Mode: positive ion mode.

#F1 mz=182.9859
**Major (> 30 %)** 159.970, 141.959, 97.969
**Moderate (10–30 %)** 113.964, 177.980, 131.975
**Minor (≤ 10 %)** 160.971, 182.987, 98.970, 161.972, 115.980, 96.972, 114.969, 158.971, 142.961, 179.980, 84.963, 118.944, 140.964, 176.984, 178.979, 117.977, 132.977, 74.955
Reads as inorganic or metal-containing ion. (p = 0.80). It comes off at 892 s.

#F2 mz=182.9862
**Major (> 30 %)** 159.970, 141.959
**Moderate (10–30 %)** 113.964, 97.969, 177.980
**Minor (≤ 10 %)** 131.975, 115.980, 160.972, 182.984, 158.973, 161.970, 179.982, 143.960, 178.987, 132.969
Reads as inorganic or metal-containing ion. (p = 0.80). It comes off at 893 s.

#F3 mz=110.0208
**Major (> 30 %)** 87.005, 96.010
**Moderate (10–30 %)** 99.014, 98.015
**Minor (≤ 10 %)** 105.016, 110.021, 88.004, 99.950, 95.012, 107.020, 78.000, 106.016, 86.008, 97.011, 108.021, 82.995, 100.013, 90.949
Reads as magnesium adduct ion (MgC2H4N3O+). This scan alone may not settle the call. (p = 0.88). It comes off at 892 s.

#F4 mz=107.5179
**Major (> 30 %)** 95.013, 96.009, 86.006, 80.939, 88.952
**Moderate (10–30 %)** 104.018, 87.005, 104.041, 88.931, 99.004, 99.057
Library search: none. No confident formula. It comes off at 892 s.

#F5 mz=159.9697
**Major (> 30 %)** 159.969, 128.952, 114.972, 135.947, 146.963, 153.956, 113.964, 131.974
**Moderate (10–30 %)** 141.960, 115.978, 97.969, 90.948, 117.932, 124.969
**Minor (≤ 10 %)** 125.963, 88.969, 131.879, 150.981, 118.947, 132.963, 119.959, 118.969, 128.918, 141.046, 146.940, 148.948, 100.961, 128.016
Reads as inorganic or metal-containing ion. (p = 0.80). It comes off at 891 s.

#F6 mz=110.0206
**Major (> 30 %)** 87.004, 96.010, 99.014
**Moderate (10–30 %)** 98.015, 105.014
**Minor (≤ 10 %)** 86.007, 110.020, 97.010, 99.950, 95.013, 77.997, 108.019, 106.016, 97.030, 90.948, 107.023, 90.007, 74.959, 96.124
Reads as magnesium adduct ion (MgC2H4N3O+). This scan alone may not settle the call. (p = 0.88). It comes off at 891 s.

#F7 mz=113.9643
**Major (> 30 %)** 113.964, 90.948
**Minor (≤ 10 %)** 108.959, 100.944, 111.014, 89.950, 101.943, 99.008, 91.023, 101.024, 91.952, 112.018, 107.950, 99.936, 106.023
Reads as iron adduct ion (FeC2H4NO+). (p = 0.96). It comes off at 893 s.

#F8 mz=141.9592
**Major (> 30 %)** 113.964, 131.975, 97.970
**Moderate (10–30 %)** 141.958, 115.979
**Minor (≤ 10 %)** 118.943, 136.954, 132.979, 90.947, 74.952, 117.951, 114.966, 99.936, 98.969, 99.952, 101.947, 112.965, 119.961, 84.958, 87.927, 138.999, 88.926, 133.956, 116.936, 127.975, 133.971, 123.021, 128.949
Reads as inorganic or metal-containing ion. (p = 0.80). It comes off at 892 s.

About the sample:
Sample origin: Mus musculus
MS platform: maXis
Material: serum
Treatment: poly I:C, Streptococcus
Title: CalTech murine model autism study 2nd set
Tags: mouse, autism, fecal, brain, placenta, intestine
